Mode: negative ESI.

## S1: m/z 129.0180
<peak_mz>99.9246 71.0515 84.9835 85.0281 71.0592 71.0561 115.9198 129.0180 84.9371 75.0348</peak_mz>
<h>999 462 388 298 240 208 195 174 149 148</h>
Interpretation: Likely inorganic or metal-containing ion. A better scan would help confirm this. The spectrum may be mixed. Retention time: 314 s. CE 21.5.

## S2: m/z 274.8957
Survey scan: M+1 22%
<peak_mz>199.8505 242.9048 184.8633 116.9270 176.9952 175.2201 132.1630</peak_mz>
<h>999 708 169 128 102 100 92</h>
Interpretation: Likely inorganic or metal-containing ion. Retention time: 315 s. CE 21.5.

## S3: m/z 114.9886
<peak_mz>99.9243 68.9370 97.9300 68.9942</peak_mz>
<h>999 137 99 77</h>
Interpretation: Likely inorganic or metal-containing ion. The spectrum may be mixed. Retention time: 316 s. CE 21.5.

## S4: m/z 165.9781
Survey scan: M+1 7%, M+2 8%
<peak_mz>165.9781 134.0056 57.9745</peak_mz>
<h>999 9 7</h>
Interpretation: Likely inorganic or metal-containing ion. A better scan would help confirm this. Retention time: 316 s. CE 21.5.

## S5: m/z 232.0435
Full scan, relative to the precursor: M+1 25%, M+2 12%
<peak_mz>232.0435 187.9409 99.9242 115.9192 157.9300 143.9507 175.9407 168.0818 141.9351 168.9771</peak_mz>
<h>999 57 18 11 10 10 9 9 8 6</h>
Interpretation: Likely inorganic or metal-containing ion. Retention time: 317 s. CE 21.5.

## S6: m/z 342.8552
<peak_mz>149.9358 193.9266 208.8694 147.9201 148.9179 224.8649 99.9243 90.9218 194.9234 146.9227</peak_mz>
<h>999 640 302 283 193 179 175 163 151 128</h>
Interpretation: Likely inorganic or metal-containing ion. Retention time: 317 s. CE 21.5.

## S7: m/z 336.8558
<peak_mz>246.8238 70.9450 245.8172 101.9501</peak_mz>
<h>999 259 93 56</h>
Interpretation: Likely inorganic or metal-containing ion. Retention time: 317 s. CE 21.5.

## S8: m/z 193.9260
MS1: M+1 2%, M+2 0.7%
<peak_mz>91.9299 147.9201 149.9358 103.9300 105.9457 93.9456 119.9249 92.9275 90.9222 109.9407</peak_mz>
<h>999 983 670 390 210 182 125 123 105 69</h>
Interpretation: Likely inorganic or metal-containing ion. Retention time: 318 s. CE 21.5.

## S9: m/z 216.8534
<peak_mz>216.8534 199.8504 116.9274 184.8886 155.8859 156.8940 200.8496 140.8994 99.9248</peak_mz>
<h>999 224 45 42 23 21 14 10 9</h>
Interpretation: Likely inorganic or metal-containing ion. Retention time: 318 s. CE 21.5.

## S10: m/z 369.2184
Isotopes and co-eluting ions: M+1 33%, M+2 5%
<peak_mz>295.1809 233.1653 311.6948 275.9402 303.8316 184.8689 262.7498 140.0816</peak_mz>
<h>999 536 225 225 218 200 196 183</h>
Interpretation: Tentative composition C22H29N2O3-. A better scan would help confirm this. Retention time: 318 s. CE 21.5.
Annotated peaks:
m/z 233.1653 C14H21N2O-
m/z 295.1809 C19H23N2O- loss of C3H6O2

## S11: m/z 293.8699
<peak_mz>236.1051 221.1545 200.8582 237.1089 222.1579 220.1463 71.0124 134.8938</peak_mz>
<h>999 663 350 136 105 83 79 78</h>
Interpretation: Likely inorganic or metal-containing ion. A better scan would help confirm this. The spectrum may be mixed. Retention time: 319 s. CE 21.5.

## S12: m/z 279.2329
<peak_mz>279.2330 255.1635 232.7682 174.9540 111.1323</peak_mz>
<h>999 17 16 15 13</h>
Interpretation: Tentative composition C18H31O2-. Retention time: 319 s. CE 21.5.

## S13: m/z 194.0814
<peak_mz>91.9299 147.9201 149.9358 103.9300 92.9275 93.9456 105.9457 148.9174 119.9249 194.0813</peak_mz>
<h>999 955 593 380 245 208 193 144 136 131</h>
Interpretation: Likely inorganic or metal-containing ion. The spectrum may be mixed. Retention time: 319 s. CE 21.5.

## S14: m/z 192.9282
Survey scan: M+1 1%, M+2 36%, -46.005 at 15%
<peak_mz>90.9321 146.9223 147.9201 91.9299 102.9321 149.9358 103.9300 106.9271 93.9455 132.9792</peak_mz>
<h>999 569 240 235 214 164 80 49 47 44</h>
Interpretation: Likely inorganic or metal-containing ion. Retention time: 319 s. CE 21.5.

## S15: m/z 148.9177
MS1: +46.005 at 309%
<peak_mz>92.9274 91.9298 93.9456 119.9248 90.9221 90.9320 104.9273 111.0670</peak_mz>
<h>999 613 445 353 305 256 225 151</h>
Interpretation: Likely inorganic or metal-containing ion. Retention time: 320 s. CE 21.5.

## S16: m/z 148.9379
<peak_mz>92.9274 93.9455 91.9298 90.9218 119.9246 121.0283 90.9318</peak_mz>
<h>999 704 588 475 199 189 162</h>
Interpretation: Likely inorganic or metal-containing ion. The spectrum may be mixed. Retention time: 320 s. CE 21.5.

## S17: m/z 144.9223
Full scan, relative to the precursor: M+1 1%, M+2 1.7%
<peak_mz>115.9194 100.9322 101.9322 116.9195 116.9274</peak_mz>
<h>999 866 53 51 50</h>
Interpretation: Likely inorganic or metal-containing ion. Retention time: 323 s. CE 21.5.

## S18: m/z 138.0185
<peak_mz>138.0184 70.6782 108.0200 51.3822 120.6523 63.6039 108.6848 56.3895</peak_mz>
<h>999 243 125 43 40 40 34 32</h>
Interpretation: Likely inorganic or metal-containing ion. A better scan would help confirm this. Retention time: 323 s. CE 21.5.

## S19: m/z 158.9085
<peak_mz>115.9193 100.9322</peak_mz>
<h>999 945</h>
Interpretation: Likely inorganic or metal-containing ion. The spectrum may be mixed. Retention time: 323 s. CE 21.5.

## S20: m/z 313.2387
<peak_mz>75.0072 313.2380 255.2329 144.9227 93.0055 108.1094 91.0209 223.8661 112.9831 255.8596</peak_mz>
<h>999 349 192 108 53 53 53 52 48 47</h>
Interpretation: Ion C18H33O4-, likely [M-H]- of C18H34O4; structure open. Much of the strong signal is not assigned to this ion. Retention time: 323 s. CE 21.5.

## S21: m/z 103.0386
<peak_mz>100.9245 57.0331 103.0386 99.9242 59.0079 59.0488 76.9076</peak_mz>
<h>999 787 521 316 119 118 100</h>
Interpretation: Precursor loses CH2O2 to 57.0331. No formula scored well. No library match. The spectrum may be mixed. Retention time: 325 s. CE 21.5.

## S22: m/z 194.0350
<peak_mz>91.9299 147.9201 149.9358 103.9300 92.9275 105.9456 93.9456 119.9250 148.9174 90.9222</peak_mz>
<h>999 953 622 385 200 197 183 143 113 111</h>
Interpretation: Likely inorganic or metal-containing ion. The spectrum may be mixed. Retention time: 325 s. CE 21.5.

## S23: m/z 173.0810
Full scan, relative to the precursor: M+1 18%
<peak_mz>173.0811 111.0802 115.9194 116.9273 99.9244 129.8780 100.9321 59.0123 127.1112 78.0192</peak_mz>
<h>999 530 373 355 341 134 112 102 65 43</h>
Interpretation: Likely inorganic or metal-containing ion. A better scan would help confirm this. Retention time: 326 s. CE 21.5.

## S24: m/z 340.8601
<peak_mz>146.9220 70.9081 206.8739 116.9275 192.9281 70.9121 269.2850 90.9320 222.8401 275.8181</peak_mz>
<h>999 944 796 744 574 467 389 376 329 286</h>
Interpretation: Likely inorganic or metal-containing ion. The spectrum may be mixed. Retention time: 326 s. CE 21.5.

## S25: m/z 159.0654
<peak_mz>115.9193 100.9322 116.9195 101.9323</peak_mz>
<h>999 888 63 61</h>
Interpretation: Likely inorganic or metal-containing ion. The spectrum may be mixed. Retention time: 327 s. CE 21.5.

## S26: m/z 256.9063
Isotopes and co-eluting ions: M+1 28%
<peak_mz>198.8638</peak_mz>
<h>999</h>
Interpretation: Likely inorganic or metal-containing ion. A better scan would help confirm this. Retention time: 328 s. CE 21.5.

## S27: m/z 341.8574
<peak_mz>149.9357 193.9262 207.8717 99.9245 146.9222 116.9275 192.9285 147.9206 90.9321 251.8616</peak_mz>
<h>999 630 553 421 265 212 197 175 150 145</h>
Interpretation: Likely inorganic or metal-containing ion. Retention time: 328 s. CE 21.5.

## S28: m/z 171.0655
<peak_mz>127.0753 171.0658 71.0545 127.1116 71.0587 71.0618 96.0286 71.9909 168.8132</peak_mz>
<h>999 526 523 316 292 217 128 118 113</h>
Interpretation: Precursor loses CO2 to 127.0753. No formula scored well. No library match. The spectrum may be mixed. Retention time: 328 s. CE 21.5.

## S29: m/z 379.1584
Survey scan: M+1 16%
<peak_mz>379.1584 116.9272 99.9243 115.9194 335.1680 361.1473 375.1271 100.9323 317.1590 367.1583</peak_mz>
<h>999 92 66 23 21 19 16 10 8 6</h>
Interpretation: Precursor loses H2O to 361.1473, CO2 to 335.1680. No formula scored well. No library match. Retention time: 329 s. CE 21.5.

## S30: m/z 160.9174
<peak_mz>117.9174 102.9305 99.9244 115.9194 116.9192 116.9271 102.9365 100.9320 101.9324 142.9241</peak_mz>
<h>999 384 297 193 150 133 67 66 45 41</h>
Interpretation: Likely inorganic or metal-containing ion. The spectrum may be mixed. Retention time: 329 s. CE 21.5.

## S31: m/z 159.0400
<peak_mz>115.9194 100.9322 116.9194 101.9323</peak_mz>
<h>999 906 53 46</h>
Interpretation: Likely inorganic or metal-containing ion. The spectrum may be mixed. Retention time: 329 s. CE 21.5.

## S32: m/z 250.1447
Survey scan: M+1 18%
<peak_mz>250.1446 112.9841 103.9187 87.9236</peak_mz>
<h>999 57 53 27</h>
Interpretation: Likely inorganic or metal-containing ion. A better scan would help confirm this. Retention time: 330 s. CE 21.5.

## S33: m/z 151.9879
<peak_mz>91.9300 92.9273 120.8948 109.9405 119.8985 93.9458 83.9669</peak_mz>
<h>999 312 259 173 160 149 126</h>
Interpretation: Likely inorganic or metal-containing ion. Retention time: 330 s. CE 21.5.

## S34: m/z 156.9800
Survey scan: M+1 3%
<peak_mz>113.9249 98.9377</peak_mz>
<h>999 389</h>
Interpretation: Likely inorganic or metal-containing ion. Retention time: 330 s. CE 21.5.

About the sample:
Organism or sample type: Solanum lycopersicum
MS platform: Thermo Q Exactive Plus Orbitrap
Method: C30 reversed phase, negative mode
Treatment: control (no waterlogging)
Extract: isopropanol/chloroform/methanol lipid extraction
Strain: Moneymaker
Material: roots
Sample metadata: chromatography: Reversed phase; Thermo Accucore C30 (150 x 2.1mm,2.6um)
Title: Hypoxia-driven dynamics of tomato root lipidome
